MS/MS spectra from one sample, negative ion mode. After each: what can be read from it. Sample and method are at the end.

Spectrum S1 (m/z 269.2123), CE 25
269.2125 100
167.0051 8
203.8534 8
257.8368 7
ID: The ion is C16H29O3-. This scan alone may not settle the call. Retention time: 0.4 min.

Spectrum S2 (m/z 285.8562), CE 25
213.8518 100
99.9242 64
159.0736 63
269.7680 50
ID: Reads as inorganic or metal-containing ion. Retention time: 0.4 min.

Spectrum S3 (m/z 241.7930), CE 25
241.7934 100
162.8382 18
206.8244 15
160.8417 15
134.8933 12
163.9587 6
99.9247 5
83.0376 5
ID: Reads as inorganic or metal-containing ion. The spectrum may be mixed. Retention time: 0.4 min.

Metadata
Source: Homo sapiens
Instrument: Thermo Q Exactive Orbitrap
Study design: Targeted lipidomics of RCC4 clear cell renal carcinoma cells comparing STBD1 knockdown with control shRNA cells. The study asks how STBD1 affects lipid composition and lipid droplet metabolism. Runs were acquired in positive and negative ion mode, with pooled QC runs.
Run details: extract: methanol-chloroform lipid extraction; material: renal cancer cells; method: negative ion mode; strain: RCC4; genotype: STBD1 knockdown (shSTBD1); medium: DMEM with 10% fetal bovine serum
Project: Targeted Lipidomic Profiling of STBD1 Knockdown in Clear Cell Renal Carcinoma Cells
